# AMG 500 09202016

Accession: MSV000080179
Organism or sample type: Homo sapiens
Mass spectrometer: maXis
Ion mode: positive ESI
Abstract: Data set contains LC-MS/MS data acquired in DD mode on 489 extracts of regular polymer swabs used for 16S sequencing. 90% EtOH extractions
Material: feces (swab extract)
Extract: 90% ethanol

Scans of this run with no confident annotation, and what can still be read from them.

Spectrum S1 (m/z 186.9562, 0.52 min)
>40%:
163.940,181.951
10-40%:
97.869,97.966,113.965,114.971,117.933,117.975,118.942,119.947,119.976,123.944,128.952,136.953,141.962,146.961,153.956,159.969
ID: Likely inorganic or metal-containing ion. (p = 0.80)

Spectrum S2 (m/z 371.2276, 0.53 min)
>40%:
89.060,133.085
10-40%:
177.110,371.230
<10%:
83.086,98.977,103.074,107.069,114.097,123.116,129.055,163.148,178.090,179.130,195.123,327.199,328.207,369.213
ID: Ion formula probably C16H35O9+. This scan alone may not settle the call. (p = 0.89)

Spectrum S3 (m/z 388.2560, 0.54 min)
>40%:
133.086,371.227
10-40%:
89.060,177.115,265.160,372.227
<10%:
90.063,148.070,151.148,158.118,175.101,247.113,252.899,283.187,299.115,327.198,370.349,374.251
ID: The ion is C16H38NO9+. This scan alone may not settle the call. (p = 0.91)

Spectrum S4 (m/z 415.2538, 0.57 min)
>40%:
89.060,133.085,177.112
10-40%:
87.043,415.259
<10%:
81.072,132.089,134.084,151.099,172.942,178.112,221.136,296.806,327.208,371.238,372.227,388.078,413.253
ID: [M+H]+ of C18H38O10, probably Nonaethylene glycol, OCCOCCOCCOCCOCCOCCOCCOCCOCCO. Likely class: Organooxygen compounds. This scan alone may not settle the call. (p = 0.90).
Ranked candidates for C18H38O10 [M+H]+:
- Nonaethylene glycol, OCCOCCOCCOCCOCCOCCOCCOCCOCCO, p=0.90
- none of these, p=0.10

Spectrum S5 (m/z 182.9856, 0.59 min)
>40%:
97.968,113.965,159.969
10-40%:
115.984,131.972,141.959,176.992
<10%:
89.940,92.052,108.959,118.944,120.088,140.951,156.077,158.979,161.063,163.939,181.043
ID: Likely inorganic or metal-containing ion. (p = 0.80)

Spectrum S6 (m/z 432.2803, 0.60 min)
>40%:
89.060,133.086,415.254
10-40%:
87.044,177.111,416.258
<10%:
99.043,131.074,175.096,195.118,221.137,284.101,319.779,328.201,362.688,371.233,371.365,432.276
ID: Precursor loses NH3 to 415.254. Main product ions: 415.254 C18H39O10+, 133.086 C6H13O3+, 89.060 C4H9O2+, 87.044 C4H7O2+. [M+NH4]+ of C18H38O10, probably Nonaethylene glycol, OCCOCCOCCOCCOCCOCCOCCOCCOCCO. Likely class: Organooxygen compounds. (p = 0.84).
Ranked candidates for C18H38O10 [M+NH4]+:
- Nonaethylene glycol, OCCOCCOCCOCCOCCOCCOCCOCCOCCO, p=0.84
- none of these, p=0.16

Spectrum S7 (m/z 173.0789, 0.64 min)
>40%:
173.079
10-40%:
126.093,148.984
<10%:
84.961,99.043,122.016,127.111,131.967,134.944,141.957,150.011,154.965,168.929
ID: Ion formula probably C6H14NaO4+. Another ion of the same compound would help confirm this.

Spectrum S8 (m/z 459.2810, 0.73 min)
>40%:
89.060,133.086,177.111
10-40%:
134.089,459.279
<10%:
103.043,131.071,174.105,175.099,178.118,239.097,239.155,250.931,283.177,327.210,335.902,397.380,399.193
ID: [M+H]+ of C20H42O11; best candidate, uncertain: decaethylene glycol, OCCOCCOCCOCCOCCOCCOCCOCCOCCOCCO. Likely class: Organooxygen compounds. This scan alone may not settle the call. (p = 0.61).
Ranked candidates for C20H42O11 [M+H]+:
- decaethylene glycol, OCCOCCOCCOCCOCCOCCOCCOCCOCCOCCO, p=0.61
- none of these, p=0.39

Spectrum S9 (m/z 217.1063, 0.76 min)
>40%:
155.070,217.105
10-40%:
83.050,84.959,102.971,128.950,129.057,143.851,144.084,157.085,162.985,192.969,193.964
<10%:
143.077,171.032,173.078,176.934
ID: Precursor loses C2H4O2 to 157.085. Ion formula probably C10H17O5+. This scan alone may not settle the call.

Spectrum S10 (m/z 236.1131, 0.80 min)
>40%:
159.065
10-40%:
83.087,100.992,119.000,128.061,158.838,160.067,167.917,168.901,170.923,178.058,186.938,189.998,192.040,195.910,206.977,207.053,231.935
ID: The ion is C9H18NO6+. Another ion of the same compound would help confirm this. Some main peaks are unassigned, so the spectrum may be mixed.

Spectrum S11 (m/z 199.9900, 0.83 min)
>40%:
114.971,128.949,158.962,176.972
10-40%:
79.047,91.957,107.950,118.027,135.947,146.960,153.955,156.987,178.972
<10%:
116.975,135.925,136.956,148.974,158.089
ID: Likely inorganic or metal-containing ion. (p = 0.80)

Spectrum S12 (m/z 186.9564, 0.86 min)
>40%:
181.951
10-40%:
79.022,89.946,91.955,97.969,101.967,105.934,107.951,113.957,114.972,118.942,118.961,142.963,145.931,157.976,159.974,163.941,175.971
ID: Likely inorganic or metal-containing ion. This scan alone may not settle the call. (p = 0.78)

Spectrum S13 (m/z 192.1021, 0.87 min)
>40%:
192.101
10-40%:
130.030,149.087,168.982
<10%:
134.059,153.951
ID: Ion formula probably C11H14NO2+.

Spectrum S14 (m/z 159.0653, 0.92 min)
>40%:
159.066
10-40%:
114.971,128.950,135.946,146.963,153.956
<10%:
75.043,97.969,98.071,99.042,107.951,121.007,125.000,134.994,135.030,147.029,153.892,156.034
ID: Ion formula probably C7H11O4+. This spectrum alone may not be enough to confirm it.

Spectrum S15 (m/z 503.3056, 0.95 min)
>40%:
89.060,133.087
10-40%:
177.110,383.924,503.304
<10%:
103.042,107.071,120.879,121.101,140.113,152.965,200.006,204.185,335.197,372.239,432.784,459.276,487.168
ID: Fragments: 133.087 C6H13O3+, 89.060 C4H9O2+. [M+H]+ of C22H46O12, probably undecaethylene glycol, OCCOCCOCCOCCOCCOCCOCCOCCOCCOCCOCCO. Likely class: Organooxygen compounds. (p = 0.83).
Ranked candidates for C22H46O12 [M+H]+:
- undecaethylene glycol, OCCOCCOCCOCCOCCOCCOCCOCCOCCOCCOCCO, p=0.83
- none of these, p=0.17

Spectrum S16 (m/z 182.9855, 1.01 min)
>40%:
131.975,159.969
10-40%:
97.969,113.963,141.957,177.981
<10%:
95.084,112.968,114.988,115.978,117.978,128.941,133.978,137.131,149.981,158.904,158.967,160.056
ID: Likely inorganic or metal-containing ion. (p = 0.80)

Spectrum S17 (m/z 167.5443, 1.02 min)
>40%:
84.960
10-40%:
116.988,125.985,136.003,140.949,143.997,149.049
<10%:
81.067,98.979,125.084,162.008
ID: Likely inorganic or metal-containing ion. This scan alone may not settle the call. (p = 0.78)

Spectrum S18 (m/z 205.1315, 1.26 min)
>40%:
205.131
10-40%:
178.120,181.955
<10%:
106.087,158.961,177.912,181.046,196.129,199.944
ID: Precursor loses HCN to 178.120. The ion is C10H18N2NaO+. This scan alone may not settle the call.

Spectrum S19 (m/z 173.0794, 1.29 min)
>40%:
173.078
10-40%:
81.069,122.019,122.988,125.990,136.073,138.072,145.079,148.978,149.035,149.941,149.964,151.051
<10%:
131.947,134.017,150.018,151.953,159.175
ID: Fragments with one fitting formula: 81.069 C6H9+.

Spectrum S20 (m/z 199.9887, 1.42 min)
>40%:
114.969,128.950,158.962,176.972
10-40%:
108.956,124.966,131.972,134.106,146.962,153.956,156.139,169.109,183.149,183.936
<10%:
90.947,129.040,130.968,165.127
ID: Likely inorganic or metal-containing ion. (p = 0.80)

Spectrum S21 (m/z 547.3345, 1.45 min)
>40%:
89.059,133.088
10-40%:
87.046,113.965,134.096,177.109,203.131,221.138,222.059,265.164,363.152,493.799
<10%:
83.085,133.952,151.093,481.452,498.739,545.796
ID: Peaks explained: 221.138 C10H21O5+, 89.059 C4H9O2+. The ion is C24H51O13+. Some main peaks are unassigned, so the spectrum may be mixed.

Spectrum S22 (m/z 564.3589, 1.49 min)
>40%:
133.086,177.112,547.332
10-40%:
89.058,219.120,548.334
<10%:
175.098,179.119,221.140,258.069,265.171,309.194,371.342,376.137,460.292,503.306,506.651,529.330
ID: Precursor loses NH3 to 547.332. Peaks explained: 547.332 C24H51O13+, 503.306 C22H47O12+, 460.292 C23H42NO8+, 177.112 C8H17O4+, 133.086 C6H13O3+. [M+NH4]+ of C24H50O13, probably dodecaethylene glycol, OCCOCCOCCOCCOCCOCCOCCOCCOCCOCCOCCOCCO. Likely class: Organooxygen compounds. (p = 0.82).
Ranked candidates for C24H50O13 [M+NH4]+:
- dodecaethylene glycol, OCCOCCOCCOCCOCCOCCOCCOCCOCCOCCOCCOCCO, p=0.82
- OCCOCCOCCOCCOCCOCCCCOCCOCCOCCOCCOCCOO, p=0.04
- COC(COCCOCCOCCOCCOCCOCCOCCOCCOCCOCCO)OC, p=0.03
- none of these, p=0.11

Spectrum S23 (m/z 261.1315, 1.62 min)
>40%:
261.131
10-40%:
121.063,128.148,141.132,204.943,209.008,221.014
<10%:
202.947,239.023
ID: Ion formula probably C10H22NaO6+. Another ion of the same compound would help confirm this.

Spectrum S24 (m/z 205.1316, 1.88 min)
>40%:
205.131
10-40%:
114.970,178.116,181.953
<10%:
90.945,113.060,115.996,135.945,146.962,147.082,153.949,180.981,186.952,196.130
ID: The ion is C10H18N2NaO+. This scan alone may not settle the call.

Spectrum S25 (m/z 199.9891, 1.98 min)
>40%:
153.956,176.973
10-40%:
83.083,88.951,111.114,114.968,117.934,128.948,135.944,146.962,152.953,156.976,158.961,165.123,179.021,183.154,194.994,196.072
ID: Likely inorganic or metal-containing ion. This scan alone may not settle the call. (p = 0.78)
